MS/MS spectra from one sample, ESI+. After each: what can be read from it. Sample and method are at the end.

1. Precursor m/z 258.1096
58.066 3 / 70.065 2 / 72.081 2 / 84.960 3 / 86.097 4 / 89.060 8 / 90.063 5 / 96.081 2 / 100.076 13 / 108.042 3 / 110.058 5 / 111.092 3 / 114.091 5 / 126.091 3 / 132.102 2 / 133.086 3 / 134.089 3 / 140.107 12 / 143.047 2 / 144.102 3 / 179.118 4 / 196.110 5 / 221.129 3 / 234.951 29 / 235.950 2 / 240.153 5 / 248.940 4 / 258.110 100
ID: Ion C13H17NNaO3+, likely [M+Na]+ of C13H17NO3; structure open. Another ion of the same compound would help confirm this. Estimated probability 0.72. RT 52 s.
Peak formulas, by exact mass: 258.110 precursor; 196.110 C12H15NNa+; 144.102 C7H14NO2+; 143.047 C8H8NaO+; 140.107 C8H14NO+; 132.102 C6H14NO2+; 126.091 C7H12NO+; 114.091 C6H12NO+; 110.058 C4H9NNaO+; 108.042 C4H7NNaO+; 100.076 C5H10NO+; 96.081 C6H10N+; 86.097 C5H12N+; 72.081 C4H10N+; 70.065 C4H8N+; 58.066 C3H8N+

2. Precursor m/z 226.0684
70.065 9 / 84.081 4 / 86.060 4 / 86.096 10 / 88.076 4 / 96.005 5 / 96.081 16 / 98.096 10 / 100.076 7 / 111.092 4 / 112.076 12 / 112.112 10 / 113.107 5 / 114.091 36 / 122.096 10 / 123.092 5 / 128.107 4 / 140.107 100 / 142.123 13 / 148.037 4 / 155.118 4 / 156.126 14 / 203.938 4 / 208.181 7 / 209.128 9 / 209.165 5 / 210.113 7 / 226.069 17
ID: Ion formula C8H13NNaO5+; adduct and structure open. Another ion of the same compound would help confirm this. Much of the strong signal is not assigned to this ion. RT 52 s.

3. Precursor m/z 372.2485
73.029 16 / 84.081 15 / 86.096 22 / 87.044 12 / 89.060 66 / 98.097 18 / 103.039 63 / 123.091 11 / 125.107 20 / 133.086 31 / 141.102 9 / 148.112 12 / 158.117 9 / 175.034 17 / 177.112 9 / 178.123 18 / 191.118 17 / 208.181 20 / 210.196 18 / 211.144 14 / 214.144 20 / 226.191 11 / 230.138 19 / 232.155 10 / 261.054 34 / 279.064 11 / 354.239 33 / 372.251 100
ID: Best ion formula, uncertain: C18H34N3O5+. Estimated probability 0.61. RT 53 s.
Peak formulas, by exact mass: 372.251 precursor; 354.239 C18H32N3O4+; 232.155 C11H22NO4+; 230.138 C11H20NO4+; 226.191 C12H24N3O+; 214.144 C11H20NO3+; 211.144 C11H19N2O2+; 210.196 C12H24N3+; 208.181 C12H22N3+; 191.118 C11H15N2O+; 178.123 C11H16NO+; 175.034 C5H7N2O5+; 158.117 C8H16NO2+; 148.112 C10H14N+; 141.102 C7H13N2O+; 125.107 C7H13N2+; 123.091 C7H11N2+; 103.039 C4H7O3+; 98.097 C6H12N+; 87.044 C4H7O2+; 86.096 C5H12N+; 84.081 C5H10N+; 73.029 C3H5O2+

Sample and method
Species: Homo sapiens
Acquired on: Q Exactive
Study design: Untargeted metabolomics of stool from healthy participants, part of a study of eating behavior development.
Material: stool
Extract: ethanol-water (9:1)
Clinical group: healthy
Method: C18 RP-UHPLC, Q Exactive, positive mode
Dataset: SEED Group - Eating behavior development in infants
